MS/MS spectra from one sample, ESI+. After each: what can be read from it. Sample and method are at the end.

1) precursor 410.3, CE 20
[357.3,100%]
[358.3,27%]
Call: Ion formula C24H44NO4+; adduct and structure open. Likely class: Steroids and steroid derivatives. A better scan would help confirm this. (p = 0.97). Retention 3.2 min.

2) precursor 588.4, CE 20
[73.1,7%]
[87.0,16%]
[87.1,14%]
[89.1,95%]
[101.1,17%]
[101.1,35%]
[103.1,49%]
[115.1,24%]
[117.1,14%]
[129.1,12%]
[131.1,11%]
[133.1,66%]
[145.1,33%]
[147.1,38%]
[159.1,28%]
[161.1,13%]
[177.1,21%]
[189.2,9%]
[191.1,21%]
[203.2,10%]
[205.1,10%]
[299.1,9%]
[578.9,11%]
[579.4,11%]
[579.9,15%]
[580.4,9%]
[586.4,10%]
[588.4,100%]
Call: Likely multiply charged ion. This ion alone may not settle the call. (p = 0.90) The spectrum may be mixed. Retention 2.0 min.

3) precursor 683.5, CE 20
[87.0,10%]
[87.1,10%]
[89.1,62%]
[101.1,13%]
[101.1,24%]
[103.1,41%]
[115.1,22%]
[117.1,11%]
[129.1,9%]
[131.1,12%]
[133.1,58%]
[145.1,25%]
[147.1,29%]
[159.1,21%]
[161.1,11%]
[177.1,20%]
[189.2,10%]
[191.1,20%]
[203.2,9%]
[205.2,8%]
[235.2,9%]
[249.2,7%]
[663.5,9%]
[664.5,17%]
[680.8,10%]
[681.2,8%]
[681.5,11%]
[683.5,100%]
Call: Likely multiply charged ion. This ion alone may not settle the call. (p = 0.90) The spectrum may be mixed. Retention 2.0 min.

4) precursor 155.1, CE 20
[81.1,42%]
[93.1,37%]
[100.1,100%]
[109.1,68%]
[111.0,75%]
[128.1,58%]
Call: Tentative composition C7H11N2O2+. A better scan would help confirm this. Retention 3.5 min.

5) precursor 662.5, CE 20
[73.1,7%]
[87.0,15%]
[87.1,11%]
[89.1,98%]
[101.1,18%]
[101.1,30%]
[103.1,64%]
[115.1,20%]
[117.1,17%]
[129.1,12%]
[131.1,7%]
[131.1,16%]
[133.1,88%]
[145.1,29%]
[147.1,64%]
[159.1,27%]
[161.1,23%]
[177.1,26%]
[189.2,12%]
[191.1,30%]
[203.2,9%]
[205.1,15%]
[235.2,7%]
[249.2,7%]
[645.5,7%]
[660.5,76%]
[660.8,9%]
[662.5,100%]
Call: Tentative composition C31H68NO13+. A better scan would help confirm this. The spectrum may be mixed. Retention 2.1 min.

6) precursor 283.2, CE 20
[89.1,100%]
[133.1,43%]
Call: Ion formula C12H27O7+; adduct and structure open. A better scan would help confirm this. Retention 2.9 min.

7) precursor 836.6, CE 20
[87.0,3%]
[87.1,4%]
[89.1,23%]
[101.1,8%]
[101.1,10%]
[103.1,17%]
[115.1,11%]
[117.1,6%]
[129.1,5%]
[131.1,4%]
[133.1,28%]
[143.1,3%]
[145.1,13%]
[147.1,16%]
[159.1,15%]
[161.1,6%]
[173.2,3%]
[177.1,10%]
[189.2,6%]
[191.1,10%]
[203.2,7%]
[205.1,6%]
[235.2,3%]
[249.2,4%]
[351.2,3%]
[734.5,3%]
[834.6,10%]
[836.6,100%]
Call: Likely multiply charged ion. This ion alone may not settle the call. (p = 0.90) The spectrum may be mixed. Retention 2.1 min.

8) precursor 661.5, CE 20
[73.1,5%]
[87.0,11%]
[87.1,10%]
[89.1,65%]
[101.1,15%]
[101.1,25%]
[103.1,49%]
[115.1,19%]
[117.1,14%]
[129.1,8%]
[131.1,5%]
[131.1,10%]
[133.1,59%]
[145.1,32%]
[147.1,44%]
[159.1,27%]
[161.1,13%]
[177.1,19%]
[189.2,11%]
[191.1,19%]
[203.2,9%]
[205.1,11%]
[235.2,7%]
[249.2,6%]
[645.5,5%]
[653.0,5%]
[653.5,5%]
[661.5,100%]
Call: Likely multiply charged ion. This ion alone may not settle the call. (p = 0.90) The spectrum may be mixed. Retention 2.0 min.

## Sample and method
Sample origin: Homo sapiens
Mass spectrometer: Bruker Impact II QqTOF
Sample: method: HILIC; SeQuant ZIC-pHILIC Column; Bruker Impact II QqTOF; clinical group: decompensated NAFLD-related cirrhosis; material: serum; chromatography: HILIC; SeQuant ZIC-pHILIC Column
Data set: Cirrhosis-related metabolomics study
Accession: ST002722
